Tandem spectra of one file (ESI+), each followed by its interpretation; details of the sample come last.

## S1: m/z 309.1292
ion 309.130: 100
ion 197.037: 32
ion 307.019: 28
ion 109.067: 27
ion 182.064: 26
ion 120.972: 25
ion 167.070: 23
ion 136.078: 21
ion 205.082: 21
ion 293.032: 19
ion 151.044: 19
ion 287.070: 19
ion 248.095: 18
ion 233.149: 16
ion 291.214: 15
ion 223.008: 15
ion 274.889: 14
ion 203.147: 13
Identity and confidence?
Ion formula probably C14H22NaO6+. This ion alone may not settle the call. Much of the strong signal is not assigned to this ion. Elutes at 0.8 min.

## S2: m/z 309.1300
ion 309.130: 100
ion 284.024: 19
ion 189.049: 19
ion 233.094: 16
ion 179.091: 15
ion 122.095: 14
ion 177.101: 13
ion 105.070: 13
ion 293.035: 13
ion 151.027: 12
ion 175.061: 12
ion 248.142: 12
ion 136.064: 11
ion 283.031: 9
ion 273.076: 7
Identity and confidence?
Ion formula probably C14H22NaO6+. This ion alone may not settle the call. Elutes at 0.9 min.

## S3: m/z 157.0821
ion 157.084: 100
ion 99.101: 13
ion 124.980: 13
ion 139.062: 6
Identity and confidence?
Ion formula probably C6H14NaO3+. A better scan would help confirm this. Elutes at 1.0 min.

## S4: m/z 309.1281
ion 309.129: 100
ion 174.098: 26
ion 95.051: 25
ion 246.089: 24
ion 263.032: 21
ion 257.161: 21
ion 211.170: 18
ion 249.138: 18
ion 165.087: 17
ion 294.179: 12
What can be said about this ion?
Ion formula probably C14H22NaO6+. This ion alone may not settle the call. Elutes at 1.0 min.

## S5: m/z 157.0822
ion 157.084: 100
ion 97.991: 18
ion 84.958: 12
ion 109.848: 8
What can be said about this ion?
Ion formula probably C6H14NaO3+. A better scan would help confirm this. Elutes at 1.0 min.

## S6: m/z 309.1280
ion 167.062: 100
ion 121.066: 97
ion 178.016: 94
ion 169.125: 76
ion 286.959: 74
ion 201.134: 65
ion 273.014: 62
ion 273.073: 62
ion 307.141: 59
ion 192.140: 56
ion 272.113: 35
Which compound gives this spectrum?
Ion formula probably C14H22NaO6+. This ion alone may not settle the call. Elutes at 1.0 min.

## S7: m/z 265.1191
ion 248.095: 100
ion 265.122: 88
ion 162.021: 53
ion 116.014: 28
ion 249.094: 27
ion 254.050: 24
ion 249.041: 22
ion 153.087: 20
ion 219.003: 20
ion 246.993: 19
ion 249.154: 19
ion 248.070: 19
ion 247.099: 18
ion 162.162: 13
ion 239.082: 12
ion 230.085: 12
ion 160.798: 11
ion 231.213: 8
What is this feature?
Ion formula probably C10H21N2O4S+. A better scan would help confirm this. Confidence 0.65. Elutes at 1.1 min.
Peak formulas, by exact mass: 153.087 C4H13N2O4+ (C6H8S lost); 162.021 C5H8NO3S+ (C5H13NO lost); 230.085 C10H16NO3S+ (H2O + NH3 lost); 248.095 C10H18NO4S+ (NH3 lost); 265.122 precursor

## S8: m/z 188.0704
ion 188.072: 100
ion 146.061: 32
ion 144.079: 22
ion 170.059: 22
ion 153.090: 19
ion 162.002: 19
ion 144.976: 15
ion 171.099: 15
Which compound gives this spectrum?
Ion formula C11H10NO2+; adduct and structure open. Elutes at 1.2 min.

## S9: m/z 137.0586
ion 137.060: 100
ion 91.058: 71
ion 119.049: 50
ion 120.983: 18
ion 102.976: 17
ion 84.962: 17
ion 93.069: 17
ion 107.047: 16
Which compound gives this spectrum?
Ion formula probably C8H9O2+. Elutes at 1.3 min.

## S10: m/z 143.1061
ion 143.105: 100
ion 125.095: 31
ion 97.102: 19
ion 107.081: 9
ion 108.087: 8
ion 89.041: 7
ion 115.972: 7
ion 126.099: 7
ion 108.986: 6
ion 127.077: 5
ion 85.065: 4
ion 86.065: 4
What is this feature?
Likely formula C8H14O2 ([M+H]+, ion C8H15O2+). A better scan would help confirm this. Confidence 0.92. Elutes at 1.4 min.
Peak formulas, by exact mass: 85.065 C5H9O+ (C3H6O lost); 97.102 C7H13+ (CH2O2 lost); 125.095 C8H13O+ (H2O lost); 127.077 C7H11O2+ (CH4 lost); 143.105 precursor
Ranked candidates for C8H14O2 [M+H]+: gamma-Octanolactone, CCCCC1CCC(=O)O1 9%; 3,6-Octanedione, CCC(=O)CCC(=O)CC 4%; 6-methylheptane-2,5-dione, CC(=O)CCC(=O)C(C)C 3%; 3-methylheptane-2,6-dione, CC(=O)CCC(C)C(C)=O 3%; 2,5-Octanedione, CCCC(=O)CCC(C)=O 3%; other 78%

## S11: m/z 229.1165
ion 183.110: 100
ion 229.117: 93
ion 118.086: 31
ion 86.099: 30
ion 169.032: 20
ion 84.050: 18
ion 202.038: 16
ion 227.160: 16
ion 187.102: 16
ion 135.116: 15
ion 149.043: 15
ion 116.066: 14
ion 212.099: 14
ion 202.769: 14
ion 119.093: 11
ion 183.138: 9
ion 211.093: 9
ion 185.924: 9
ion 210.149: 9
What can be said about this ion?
Ion formula C10H17N2O4+; adduct and structure open. A better scan would help confirm this. Elutes at 1.4 min.

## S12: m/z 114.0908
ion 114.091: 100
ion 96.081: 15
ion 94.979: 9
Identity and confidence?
Likely formula C6H11NO ([M+H]+, ion C6H12NO+). A better scan would help confirm this. Confidence 0.83. Elutes at 1.4 min.
Peak formulas, by exact mass: 96.081 C6H10N+ (H2O lost); 114.091 precursor

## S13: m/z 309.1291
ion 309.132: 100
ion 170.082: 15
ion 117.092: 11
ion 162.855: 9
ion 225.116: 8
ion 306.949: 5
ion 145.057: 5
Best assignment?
Ion formula probably C14H22NaO6+. This ion alone may not settle the call. Elutes at 1.5 min.

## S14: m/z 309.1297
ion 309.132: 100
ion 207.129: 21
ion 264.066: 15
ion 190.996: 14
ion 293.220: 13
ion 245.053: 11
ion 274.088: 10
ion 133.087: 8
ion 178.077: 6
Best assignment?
Ion formula probably C14H22NaO6+. This ion alone may not settle the call. Elutes at 1.6 min.

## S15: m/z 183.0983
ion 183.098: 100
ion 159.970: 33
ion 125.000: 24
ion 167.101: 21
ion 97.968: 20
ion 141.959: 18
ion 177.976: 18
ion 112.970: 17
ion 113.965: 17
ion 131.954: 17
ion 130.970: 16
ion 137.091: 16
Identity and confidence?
Ion formula probably C6H11N6O+. A better scan would help confirm this. Much of the strong signal is not assigned to this ion. Elutes at 1.6 min.

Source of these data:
Source: Homo sapiens
Acquired on: maXis
This injection: method: reverse phase C18, positive ESI, Maxis Impact II; clinical group: healthy; time: Week 3; material: skin swab, armpit
Data set: Lululemon clothes study
